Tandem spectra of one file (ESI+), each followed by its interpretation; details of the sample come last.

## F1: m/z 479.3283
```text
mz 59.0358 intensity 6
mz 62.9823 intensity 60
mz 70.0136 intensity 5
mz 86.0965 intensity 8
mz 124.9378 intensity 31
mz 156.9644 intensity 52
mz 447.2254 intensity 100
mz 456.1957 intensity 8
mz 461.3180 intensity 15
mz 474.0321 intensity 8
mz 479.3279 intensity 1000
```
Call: Neutral losses: H2O to 461.3180. Small ions: 86.0965 C5H12N+. No confident formula. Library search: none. tR 8.0 min.

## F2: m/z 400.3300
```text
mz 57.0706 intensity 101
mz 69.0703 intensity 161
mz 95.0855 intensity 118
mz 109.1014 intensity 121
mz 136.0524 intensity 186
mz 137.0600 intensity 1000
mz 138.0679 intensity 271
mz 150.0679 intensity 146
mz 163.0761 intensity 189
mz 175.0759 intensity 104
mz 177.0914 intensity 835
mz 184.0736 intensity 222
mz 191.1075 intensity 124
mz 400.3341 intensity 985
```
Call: Small ions: 109.1014 C8H13+, 95.0855 C7H11+, 69.0703 C5H9+, 57.0706 C4H9+. No confident formula. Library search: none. tR 8.2 min.

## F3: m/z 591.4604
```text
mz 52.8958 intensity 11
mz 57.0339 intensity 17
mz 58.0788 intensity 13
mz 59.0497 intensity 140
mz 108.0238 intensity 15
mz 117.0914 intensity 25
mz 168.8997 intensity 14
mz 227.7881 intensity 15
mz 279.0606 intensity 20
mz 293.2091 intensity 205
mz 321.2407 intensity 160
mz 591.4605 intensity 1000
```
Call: Ion formula probably C34H64NaO6+. A better scan would help confirm this. Confidence 0.70. tR 8.1 min.
Peak assignments: 57.0339 C3H5O+ | 59.0497 C3H7O+ | 117.0914 C6H13O2+ | 293.2091 C16H30NaO3+ | 321.2407 C18H34NaO3+ | 591.4605 precursor
Chance of each structure for C34H64O6 [M+Na]+: 10% 4,7-di(nonanoyloxy)heptyl nonanoate, CCCCCCCCC(=O)OCCCC(CCCOC(=O)CCCCCCCC)OC(=O)CCCCCCCC | 90% none of these

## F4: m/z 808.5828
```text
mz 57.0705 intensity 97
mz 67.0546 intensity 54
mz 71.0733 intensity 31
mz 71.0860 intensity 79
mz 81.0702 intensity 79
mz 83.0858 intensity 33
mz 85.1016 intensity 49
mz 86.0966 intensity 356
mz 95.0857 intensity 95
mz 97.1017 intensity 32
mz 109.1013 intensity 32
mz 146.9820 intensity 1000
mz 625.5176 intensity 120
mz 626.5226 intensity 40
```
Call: Likely formula C44H84NO8P ([M+Na]+, ion C44H84NNaO8P+). Likely class: Glycerophospholipids. Confidence 0.72. tR 8.2 min.
Peak assignments: 57.0705 C4H9+ | 67.0546 C5H7+ | 71.0860 C5H11+ | 81.0702 C6H9+ | 85.1016 C6H13+ | 86.0966 C5H12N+ | 95.0857 C7H11+ | 146.9820 C2H5NaO4P+

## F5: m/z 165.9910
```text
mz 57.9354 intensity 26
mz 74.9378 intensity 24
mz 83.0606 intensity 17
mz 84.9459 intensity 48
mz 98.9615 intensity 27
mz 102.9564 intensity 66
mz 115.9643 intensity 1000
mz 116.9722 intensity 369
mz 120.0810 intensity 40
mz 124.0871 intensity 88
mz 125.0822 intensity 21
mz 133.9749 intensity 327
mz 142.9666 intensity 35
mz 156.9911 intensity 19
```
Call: Reads as inorganic or metal-containing ion. Confidence 0.80. tR 8.2 min.

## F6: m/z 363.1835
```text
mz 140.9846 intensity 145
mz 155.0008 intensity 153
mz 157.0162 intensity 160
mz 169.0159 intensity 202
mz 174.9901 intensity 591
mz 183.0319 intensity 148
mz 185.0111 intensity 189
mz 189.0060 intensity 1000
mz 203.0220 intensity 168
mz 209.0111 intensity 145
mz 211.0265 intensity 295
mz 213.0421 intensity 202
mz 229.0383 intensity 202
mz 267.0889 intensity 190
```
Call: Reads as metal adduct ion. Confidence 0.92. tR 8.1 min.

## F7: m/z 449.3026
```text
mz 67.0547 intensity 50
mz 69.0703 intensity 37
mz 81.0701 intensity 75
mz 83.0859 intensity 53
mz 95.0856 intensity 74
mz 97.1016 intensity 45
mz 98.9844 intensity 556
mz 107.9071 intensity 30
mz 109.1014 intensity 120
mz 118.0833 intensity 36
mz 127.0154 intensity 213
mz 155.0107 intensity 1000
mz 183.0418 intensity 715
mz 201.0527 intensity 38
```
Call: A weak lead: LPA O-20:2, C23H45O6P, [M+H]+. A better scan would help confirm this. Confidence 0.61. tR 8.2 min.
Peak assignments: 67.0547 C5H7+ | 81.0701 C6H9+ | 83.0859 C6H11+ | 95.0856 C7H11+ | 97.1016 C7H13+ | 98.9844 H4O4P+ | 109.1014 C8H13+ | 127.0154 C2H8O4P+ | 155.0107 C3H8O5P+ | 183.0418 C5H12O5P+

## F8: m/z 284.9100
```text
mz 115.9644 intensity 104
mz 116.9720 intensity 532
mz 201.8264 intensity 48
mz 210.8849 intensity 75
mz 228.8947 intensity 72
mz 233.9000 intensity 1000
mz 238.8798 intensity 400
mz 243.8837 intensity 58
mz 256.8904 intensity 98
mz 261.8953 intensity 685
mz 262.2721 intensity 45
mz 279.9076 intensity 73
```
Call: Reads as inorganic or metal-containing ion. Confidence 0.80. tR 8.2 min.

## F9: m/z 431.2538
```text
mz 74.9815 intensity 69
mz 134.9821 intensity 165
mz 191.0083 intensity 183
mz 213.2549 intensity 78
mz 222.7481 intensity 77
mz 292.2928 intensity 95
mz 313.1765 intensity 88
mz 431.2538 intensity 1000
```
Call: Ion formula probably C20H41NaO6P+. A better scan would help confirm this. tR 8.1 min.

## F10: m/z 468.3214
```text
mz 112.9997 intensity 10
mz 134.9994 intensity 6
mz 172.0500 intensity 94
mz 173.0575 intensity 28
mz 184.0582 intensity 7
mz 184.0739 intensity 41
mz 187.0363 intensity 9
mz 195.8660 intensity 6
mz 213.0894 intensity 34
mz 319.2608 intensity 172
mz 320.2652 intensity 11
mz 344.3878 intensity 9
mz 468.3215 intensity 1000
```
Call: Ranked ion formulas (unconfirmed): C24H48NNaO4P+ (score 0.08, explains 86%). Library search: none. tR 8.2 min.

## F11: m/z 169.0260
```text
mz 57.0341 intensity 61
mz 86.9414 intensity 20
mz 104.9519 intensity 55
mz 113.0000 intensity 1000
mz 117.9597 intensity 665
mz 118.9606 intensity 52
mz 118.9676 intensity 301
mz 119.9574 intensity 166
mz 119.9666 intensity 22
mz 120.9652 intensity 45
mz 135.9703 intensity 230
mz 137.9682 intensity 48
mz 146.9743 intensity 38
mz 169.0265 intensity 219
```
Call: The ion is C4H10O5P+. A better scan would help confirm this. Much of the strong signal is not assigned to this ion. tR 8.2 min.

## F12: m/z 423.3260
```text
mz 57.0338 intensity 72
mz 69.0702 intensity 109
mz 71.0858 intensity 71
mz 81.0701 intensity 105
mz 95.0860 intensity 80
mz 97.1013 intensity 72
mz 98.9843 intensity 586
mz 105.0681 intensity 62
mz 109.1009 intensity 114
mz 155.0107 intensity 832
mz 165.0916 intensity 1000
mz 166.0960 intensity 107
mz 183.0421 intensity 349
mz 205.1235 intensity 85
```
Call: The ion is C29H43O2+. A better scan would help confirm this. Much of the strong signal is not assigned to this ion. tR 8.0 min.

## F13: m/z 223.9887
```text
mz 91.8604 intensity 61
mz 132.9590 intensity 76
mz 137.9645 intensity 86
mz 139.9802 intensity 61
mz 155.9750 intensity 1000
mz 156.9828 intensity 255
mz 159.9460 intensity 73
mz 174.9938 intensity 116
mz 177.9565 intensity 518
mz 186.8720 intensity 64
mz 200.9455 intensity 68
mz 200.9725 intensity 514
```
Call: Reads as inorganic or metal-containing ion. Confidence 0.80. tR 8.2 min.

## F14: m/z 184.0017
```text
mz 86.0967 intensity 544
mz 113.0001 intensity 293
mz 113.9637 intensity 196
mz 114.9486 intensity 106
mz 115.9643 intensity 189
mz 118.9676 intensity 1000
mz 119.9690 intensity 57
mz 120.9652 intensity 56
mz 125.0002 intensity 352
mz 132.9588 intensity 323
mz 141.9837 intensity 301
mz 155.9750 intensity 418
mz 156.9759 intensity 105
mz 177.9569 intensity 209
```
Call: Reads as inorganic or metal-containing ion. Confidence 0.80. tR 8.0 min.

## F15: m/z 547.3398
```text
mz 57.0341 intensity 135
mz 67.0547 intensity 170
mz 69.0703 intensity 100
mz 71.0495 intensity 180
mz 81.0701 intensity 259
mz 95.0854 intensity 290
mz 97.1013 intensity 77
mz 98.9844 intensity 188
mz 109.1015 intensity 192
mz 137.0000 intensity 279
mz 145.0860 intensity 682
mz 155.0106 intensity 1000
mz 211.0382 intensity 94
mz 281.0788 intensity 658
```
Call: Likely formula C28H51O8P ([M+H]+, ion C28H52O8P+). Confidence 0.85. tR 8.3 min.
Peak assignments: 57.0341 C3H5O+ | 67.0547 C5H7+ | 69.0703 C5H9+ | 71.0495 C4H7O+ | 81.0701 C6H9+ | 95.0854 C7H11+ | 97.1013 C7H13+ | 98.9844 H4O4P+ | 109.1015 C8H13+ | 137.0000 C3H6O4P+ | 145.0860 C7H13O3+ | 155.0106 C3H8O5P+ | 281.0788 C10H18O7P+

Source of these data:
Organism: Mus musculus
Instrument: Q Exactive
Extract: methanol-water (1:1)
Method: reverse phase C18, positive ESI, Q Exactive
Material: caecum
Project: ABX 3D Mouse Plates 1-16
